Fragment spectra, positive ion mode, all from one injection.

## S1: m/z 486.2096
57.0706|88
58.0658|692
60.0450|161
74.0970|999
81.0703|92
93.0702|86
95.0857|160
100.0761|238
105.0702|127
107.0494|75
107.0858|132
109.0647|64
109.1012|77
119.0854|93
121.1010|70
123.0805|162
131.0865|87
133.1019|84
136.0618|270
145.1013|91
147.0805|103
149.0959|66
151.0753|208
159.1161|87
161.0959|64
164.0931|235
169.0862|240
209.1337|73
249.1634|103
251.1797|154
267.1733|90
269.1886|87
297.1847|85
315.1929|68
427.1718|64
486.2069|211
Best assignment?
Fragments with one fitting formula: 169.0862 C9H13O3+, 164.0931 C7H10N5+, 161.0959 C11H13O+, 149.0959 C10H13O+, 123.0805 C8H11O+, 119.0854 C9H11+, 109.1012 C8H13+, 109.0647 C7H9O+, 107.0858 C8H11+, 107.0494 C7H7O+, 105.0702 C8H9+, 100.0761 C5H10NO+, 95.0857 C7H11+, 93.0702 C7H9+, 81.0703 C6H9+, 74.0970 C4H12N+. RT 4.9 min.

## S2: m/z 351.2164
57.0706|99 (C4H9+)
60.0450|210
67.0549|99 (C5H7+)
69.0706|107 (C5H9+)
71.0497|110 (C4H7O+)
74.0970|999
81.0703|209 (C6H9+)
85.0653|111 (C5H9O+)
93.0702|235 (C7H9+)
95.0857|255 (C7H11+)
99.0444|197 (C5H7O2+)
105.0701|143 (C8H9+)
107.0857|310 (C8H11+)
109.0651|133 (C7H9O+)
109.1014|209 (C8H13+)
111.0808|122 (C7H11O+)
119.0860|156 (C9H11+)
121.1013|255
123.0804|129 (C8H11O+)
125.0960|101 (C8H13O+)
127.0753|94 (C7H11O2+)
131.0859|101
133.1012|181
135.0803|151 (C9H11O+)
136.0615|240
145.1013|140
147.1167|154
149.0956|150 (C10H13O+)
153.0909|176 (C9H13O2+ (C11H18O3 lost))
159.1167|122
167.1059|112 (C10H15O2+ (C10H16O3 lost))
175.1116|104 (C12H15O+ (C8H16O4 lost))
219.0008|122
287.1991|94
333.2054|148
351.2176|176 (C20H31O5+ precursor)
Identity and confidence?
C20H31O5+; most likely C20H30O5 as [M+H]+. No structure assigned. Confidence 0.82. RT 4.9 min.

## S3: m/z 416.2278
57.0706|125 (C4H9+)
58.0658|79 (C3H8N+)
60.0450|46 (C2H6NO+)
70.0657|44 (C4H8N+)
71.0862|57 (C5H11+)
74.0970|999 (C4H12N+)
75.0446|41 (C3H7O2+)
75.1002|58
79.0548|41 (C6H7+)
81.0704|62 (C6H9+)
91.0546|41 (C7H7+)
93.0703|77 (C7H9+)
95.0859|64 (C7H11+)
99.0445|42 (C5H7O2+)
105.0704|54 (C8H9+)
107.0858|664 (C8H11+)
108.0889|55
109.0651|52 (C7H9O+)
109.1012|61 (C8H13+)
119.0858|58 (C9H11+)
121.1014|135
131.0853|39
133.1013|54
135.0805|122 (C9H11O+)
136.0618|196
145.1010|61
147.0806|47 (C10H11O+)
147.1173|46
149.0961|121 (C10H13O+)
159.1167|40
161.0956|41 (C11H13O+)
167.1066|318 (C10H15O2+)
171.1169|54
253.1937|40
303.2419|96
316.2245|60
What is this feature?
Tentative composition C20H34NO8+. Another ion of the same compound would help confirm this. Confidence 0.60. RT 4.9 min.

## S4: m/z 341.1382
74.0970|919
81.0704|245 (C6H9+)
85.0653|343 (C5H9O+)
95.0859|261 (C7H11+)
107.0858|340 (C8H11+)
109.1013|224 (C8H13+)
121.1012|353
123.1170|415
129.0697|180 (C10H9+)
131.0856|480
133.1014|222
137.0597|999 (C8H9O2+)
143.0855|250 (C11H11+ (C9H10O5 lost))
145.1011|264
147.1167|149
157.1012|397
159.1167|234
171.1168|581
173.1324|219
175.0753|257 (C11H11O2+ (C9H10O3 lost))
183.1167|164 (C14H15+ (C6H6O5 lost))
185.1325|305 (C14H17+ (C6H4O5 lost))
187.0752|384 (C12H11O2+ (C8H10O3 lost))
189.0911|159 (C12H13O2+ (C8H8O3 lost))
197.1323|193 (C15H17+ (C5H4O5 lost))
239.0697|208 (C15H11O3+ (C5H10O2 lost))
239.1795|176
263.1068|231 (C18H15O2+ (C2H6O3 lost))
267.2110|230
270.0881|365 (C16H14O4+•)
271.0955|429
285.1851|283
285.2217|861
291.1017|558 (C19H15O3+ (CH6O2 lost))
292.1064|159
323.1271|166
What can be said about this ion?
Tentative composition C20H21O5+. Confidence 0.86. RT 5.0 min.

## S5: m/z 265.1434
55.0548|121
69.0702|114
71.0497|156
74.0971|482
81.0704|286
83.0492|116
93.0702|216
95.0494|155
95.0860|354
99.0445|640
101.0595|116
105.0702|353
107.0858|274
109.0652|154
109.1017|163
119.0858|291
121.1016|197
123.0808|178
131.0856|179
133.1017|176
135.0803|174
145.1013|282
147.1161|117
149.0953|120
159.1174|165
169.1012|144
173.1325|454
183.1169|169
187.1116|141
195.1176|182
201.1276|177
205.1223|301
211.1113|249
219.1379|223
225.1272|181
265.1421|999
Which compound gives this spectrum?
Precursor loses CH2O2 to 219.1379, 3 H2O to 211.1113, C2H4O2 to 205.1223, C6H10O4 to 119.0858. Fragments with one fitting formula: 135.0803 C9H11O+, 123.0808 C8H11O+, 119.0858 C9H11+, 109.1017 C8H13+, 109.0652 C7H9O+, 107.0858 C8H11+, 105.0702 C8H9+, 101.0595 C5H9O2+, 99.0445 C5H7O2+, 95.0860 C7H11+, 95.0494 C6H7O+, 93.0702 C7H9+, 83.0492 C5H7O+, 81.0704 C6H9+, 69.0702 C5H9+. RT 5.0 min.

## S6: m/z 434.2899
57.0707|56 (C4H9+)
58.0658|999 (C3H8N+)
60.0452|46 (C2H6NO+)
74.0970|518 (C4H12N+)
81.0704|81 (C6H9+)
93.0703|73 (C7H9+)
95.0861|73 (C7H11+)
100.0762|50 (C5H10NO+)
105.0702|56 (C8H9+)
107.0857|94 (C8H11+)
109.1015|82 (C8H13+)
119.0854|63 (C9H11+)
121.1014|96
123.1170|110
133.1013|69
136.0617|388
145.1013|65
147.1167|50
149.0962|56 (C10H13O+)
159.1167|70
164.0933|156
197.1321|126 (C15H17+)
201.1641|87 (C15H21+)
208.0969|59 (C11H14NO3+)
211.1477|52 (C16H19+)
218.1467|65
243.2099|60
253.1949|306 (C19H25+ (C6H15NO5 lost))
254.1982|60
261.1484|85 (C16H21O3+ (C9H19NO2 lost))
271.2051|82 (C19H27O+ (C6H13NO4 lost))
289.2159|85 (C19H29O2+ (C6H11NO3 lost))
292.1668|53
299.2006|53 (C20H27O2+ (C5H13NO3 lost))
332.2209|50
374.2698|109 (C23H36NO3+ (C2H4O2 lost))
Which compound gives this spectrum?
C25H40NO5+; most likely C25H39NO5 as [M+H]+. No structure assigned. Confidence 0.83. RT 5.0 min.

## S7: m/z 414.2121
57.0706|99 (C4H9+)
58.0658|32
60.0451|35
70.0659|45
74.0970|999
75.1001|51
79.0544|38
81.0705|58 (C6H9+)
93.0704|67 (C7H9+)
95.0496|38
95.0860|49 (C7H11+)
99.0443|30
105.0702|50 (C8H9+)
107.0858|727 (C8H11+)
108.0889|54
109.0651|29
109.1015|35
119.0858|45 (C9H11+)
121.1013|135
131.0849|39
133.1015|36
135.0804|61 (C9H11O+)
136.0618|132
145.1011|39
147.1172|38
149.0599|57 (C9H9O2+)
149.0962|141 (C10H13O+)
159.1164|38
167.0712|37
167.1066|761 (C10H15O2+)
168.1100|89
193.0497|145 (C10H9O4+)
201.0913|44 (C13H13O2+)
221.1651|41
245.1541|35
303.2430|76
Which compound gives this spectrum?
Tentative composition C20H32NO8+. Confidence 0.65. RT 5.0 min.

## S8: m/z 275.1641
60.0450|115
69.0704|104 (C5H9+)
81.0704|189 (C6H9+ (C11H14O3 lost))
83.0497|173 (C5H7O+ (C12H16O2 lost))
93.0703|204 (C7H9+ (C10H14O3 lost))
95.0861|187 (C7H11+ (C10H12O3 lost))
97.0651|232 (C6H9O+ (C11H14O2 lost))
105.0702|195 (C8H9+ (C9H14O3 lost))
107.0859|254 (C8H11+ (C9H12O3 lost))
109.0650|161 (C7H9O+ (C10H14O2 lost))
109.1015|194 (C8H13+ (C9H10O3 lost))
119.0857|164 (C9H11+ (C8H12O3 lost))
121.0653|130 (C8H9O+ (C9H14O2 lost))
121.1012|163
123.0808|120 (C8H11O+ (C9H12O2 lost))
131.0858|131
133.1012|191
136.0619|132
137.0960|107 (C9H13O+ (C8H10O2 lost))
145.1010|201
147.0804|122 (C10H11O+ (C7H12O2 lost))
147.1169|204
157.1013|146
159.1166|220
171.1171|250
173.0966|168 (C12H13O+ (C5H10O2 lost))
173.1324|114
199.1478|116 (C15H19+ (C2H4O3 lost))
201.1282|114 (C14H17O+ (C3H6O2 lost))
201.1642|124 (C15H21+ (C2H2O3 lost))
211.1481|116 (C16H19+ (CH2O2 + H2O lost))
217.1227|105 (C14H17O2+ (C3H6O lost))
219.1749|175 (C15H23O+ (C2O2 lost))
229.1587|345 (C16H21O+ (CH2O2 lost))
230.1639|127
275.1638|999 (C17H23O3+ precursor)
Identity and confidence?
C17H23O3+; most likely C17H22O3 as [M+H]+. No structure assigned. Confidence 0.90. RT 5.0 min.
Chance of each structure for C17H22O3 [M+H]+: CC12CCCC3(OC1=O)C2CC=C1CC(=O)CCC13C 0.09; CC1(C(=O)O)CCCC2(C)C3=CC(=O)CCC3=CCC12 0.07; CC12CCC(=O)C=C1CCC1C2=CCCC1(C)C(=O)O 0.06; CC1C(=O)CCC2(C)C1=CCC1(C(=O)O)CCCC=C21 0.05; none of these 0.73

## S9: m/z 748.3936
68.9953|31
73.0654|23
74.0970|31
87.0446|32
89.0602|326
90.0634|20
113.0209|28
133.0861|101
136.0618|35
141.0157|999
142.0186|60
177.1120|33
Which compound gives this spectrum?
Fragments with one fitting formula: 89.0602 C4H9O2+. RT 5.0 min.

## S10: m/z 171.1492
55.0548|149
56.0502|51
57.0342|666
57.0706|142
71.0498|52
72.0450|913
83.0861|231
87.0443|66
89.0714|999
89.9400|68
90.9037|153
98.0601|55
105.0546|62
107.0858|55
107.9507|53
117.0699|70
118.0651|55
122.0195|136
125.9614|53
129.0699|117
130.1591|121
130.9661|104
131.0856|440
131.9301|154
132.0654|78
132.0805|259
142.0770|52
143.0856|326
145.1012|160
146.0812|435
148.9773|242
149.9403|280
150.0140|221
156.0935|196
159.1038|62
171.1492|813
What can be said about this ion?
C9H19N2O+; most likely C9H18N2O as [M+H]+. No structure assigned. RT 5.0 min.

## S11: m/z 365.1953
57.0706|95 (C4H9+)
58.0657|97
60.0451|160
71.0497|78 (C4H7O+)
74.0970|999
79.0547|83 (C6H7+)
81.0703|172 (C6H9+)
93.0704|164 (C7H9+)
95.0860|160 (C7H11+)
99.0441|128 (C5H7O2+)
105.0703|122 (C8H9+)
107.0858|313 (C8H11+)
109.0651|89 (C7H9O+)
109.1012|131 (C8H13+)
119.0858|134 (C9H11+)
121.1014|167
123.0808|93 (C8H11O+)
131.0852|109
133.1012|185
135.0805|83 (C9H11O+)
135.1170|195
136.0617|130
143.0853|100 (C11H11+)
145.1010|118
147.1169|97
149.0960|116 (C10H13O+)
157.1005|85
159.1171|130
167.1067|186 (C10H15O2+ (C10H14O4 lost))
173.1321|114
192.1743|78
252.1958|425
253.1973|114
263.1786|75
306.2070|173
365.1929|193 (C20H29O6+ precursor)
Identity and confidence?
C20H29O6+; most likely C20H28O6 as [M+H]+. No structure assigned. Confidence 0.81. RT 5.0 min.

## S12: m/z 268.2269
55.0550|136 (C4H7+)
57.0706|169 (C4H9+)
69.0341|290 (C4H5O+ (C12H25NO lost))
69.0704|151 (C5H9+ (C11H21NO2 lost))
74.0971|816
81.0705|304 (C6H9+ (C10H21NO2 lost))
85.0652|129 (C5H9O+ (C11H21NO lost))
93.0703|204 (C7H9+ (C9H21NO2 lost))
95.0860|265 (C7H11+ (C9H19NO2 lost))
105.0704|190 (C8H9+ (C8H21NO2 lost))
107.0859|318 (C8H11+ (C8H19NO2 lost))
109.1016|291 (C8H13+ (C8H17NO2 lost))
119.0857|150 (C9H11+ (C7H19NO2 lost))
121.1011|175
125.0962|999 (C8H13O+ (C8H17NO lost))
131.0854|315
133.1015|303
136.0622|178
143.0860|167 (C11H11+ (C5H19NO2 lost))
145.1009|170
147.0808|307 (C10H11O+ (C6H19NO lost))
149.0963|156
155.0855|138
157.1015|221
159.1170|241
161.0961|397
169.1014|208
171.0807|110
171.1165|239
173.1325|128
183.1166|143
195.1175|117
197.1327|242
209.1332|168
211.1487|202
227.1431|181
Annotation?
Tentative composition C16H30NO2+. Confidence 0.88. RT 5.1 min.

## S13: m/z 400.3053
57.0705|96 (C4H9+)
58.0658|374 (C3H8N+)
60.0451|26
74.0970|999 (C4H12N+)
75.1004|52
81.0704|47 (C6H9+)
93.0339|36
93.0704|43 (C7H9+)
95.0859|44 (C7H11+)
100.0761|145 (C5H10NO+)
105.0702|35
107.0859|47 (C8H11+)
109.1016|25
119.0857|97 (C9H11+)
121.1012|65
123.0807|24
123.1169|45
133.1012|40
136.0618|91
145.0648|37
145.1012|47
147.0804|348 (C10H11O+)
147.1165|34
157.1014|26
159.1168|37
161.0962|43 (C11H13O+)
161.1325|25
173.0961|39
175.1115|24
187.1116|45 (C13H15O+)
201.1271|32
283.1696|27
283.2054|107 (C20H27O+ (C2H15NO4 lost))
285.1848|24
303.1953|32
343.2266|107
Best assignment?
Tentative composition C22H42NO5+. Confidence 0.73. RT 5.1 min.

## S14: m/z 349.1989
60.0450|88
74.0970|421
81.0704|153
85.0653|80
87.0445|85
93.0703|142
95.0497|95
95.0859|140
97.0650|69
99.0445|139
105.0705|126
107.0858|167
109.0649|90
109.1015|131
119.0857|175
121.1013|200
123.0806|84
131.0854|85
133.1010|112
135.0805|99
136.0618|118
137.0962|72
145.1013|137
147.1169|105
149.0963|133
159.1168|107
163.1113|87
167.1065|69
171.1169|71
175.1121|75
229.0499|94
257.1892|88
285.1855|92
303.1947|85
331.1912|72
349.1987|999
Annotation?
Precursor loses CH2O2 to 303.1947. Fragments with one fitting formula: 149.0963 C10H13O+, 137.0962 C9H13O+, 135.0805 C9H11O+, 123.0806 C8H11O+, 119.0857 C9H11+, 109.1015 C8H13+, 109.0649 C7H9O+, 107.0858 C8H11+, 105.0705 C8H9+, 99.0445 C5H7O2+, 97.0650 C6H9O+, 95.0859 C7H11+, 95.0497 C6H7O+, 93.0703 C7H9+, 87.0445 C4H7O2+, 85.0653 C5H9O+, 81.0704 C6H9+. RT 5.1 min.

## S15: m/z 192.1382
55.0550|59 (C4H7+ (C8H11NO lost))
58.0658|616 (C3H8N+ (C9H10O lost))
60.0451|222 (C2H6NO+ (C10H12 lost))
69.0705|40 (C5H9+ (C7H9NO lost))
79.0547|30 (C6H7+ (C6H11NO lost))
81.0704|48 (C6H9+ (C6H9NO lost))
91.0547|605 (C7H7+ (C5H11NO lost))
92.0579|36
93.0703|139 (C7H9+ (C5H9NO lost))
95.0859|78 (C7H11+ (C5H7NO lost))
99.0443|31
100.0761|108 (C5H10NO+ (C7H8 lost))
105.0702|702 (C8H9+ (C4H9NO lost))
106.0736|54
107.0859|87 (C8H11+ (C4H7NO lost))
107.9601|47
108.0809|31 (C7H10N+ (C5H8O lost))
109.1013|44 (C8H13+ (C4H5NO lost))
119.0858|77 (C9H11+ (C3H7NO lost))
131.0847|32
133.1012|699
134.1049|77
135.0442|95
135.0809|48 (C9H11O+ (C3H7N lost))
135.1169|127
137.0960|131 (C9H13O+ (C3H5N lost))
147.1168|64
149.0960|31 (C10H13O+ (C2H5N lost))
150.0915|88 (C9H12NO+ (C3H6 lost))
150.1274|50 (C10H16N+ (C2H2O lost))
152.1435|35
168.9783|31
169.9741|30
175.1115|30 (C12H15O+ (NH3 lost))
175.1482|47
192.1382|999 (C12H18NO+ precursor)
Annotation?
C12H18NO+; most likely C12H17NO as [M+H]+. No structure assigned. Confidence 0.85. RT 5.1 min.

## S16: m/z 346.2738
60.0451|77 (C2H6NO+)
69.0705|59 (C5H9+)
74.0970|53 (C4H12N+)
81.0704|113 (C6H9+)
93.0702|96 (C7H9+)
95.0859|122 (C7H11+)
105.0702|67 (C8H9+)
107.0858|187 (C8H11+)
109.1015|146 (C8H13+)
119.0856|81 (C9H11+)
121.1013|242
123.1169|414
131.0856|137
133.1012|91
135.1168|132
145.1012|121
147.0806|59 (C10H11O+ (C12H25NO lost))
147.1168|86
149.0961|223 (C10H13O+ (C12H23NO lost))
149.1326|52 (C11H17+ (C11H19NO2 lost))
157.1013|60
159.1168|84
163.1116|89 (C11H15O+ (C11H21NO lost))
173.1323|141
185.1323|74 (C14H17+ (C8H19NO2 lost))
187.1481|74 (C14H19+ (C8H17NO2 lost))
199.1476|74 (C15H19+ (C7H17NO2 lost))
213.1636|80 (C16H21+ (C6H15NO2 lost))
227.1793|53 (C17H23+ (C5H13NO2 lost))
269.2257|440
270.2274|124
287.2004|48 (C19H27O2+ (C3H9N lost))
287.2357|277
288.2385|66
304.2630|102 (C20H34NO+ (C2H2O lost))
346.2744|999 (C22H36NO2+ precursor)
Best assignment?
The ion is C22H36NO2+. Likely class: Prenol lipids. Confidence 0.98. RT 5.1 min.

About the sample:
Source given for the study: environmental samples
Acquired on: Q Exactive HF
Preparation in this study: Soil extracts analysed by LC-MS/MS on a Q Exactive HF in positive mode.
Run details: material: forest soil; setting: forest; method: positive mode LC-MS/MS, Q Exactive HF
Project: Tuebingen Forest Soil Meta-Metabolome
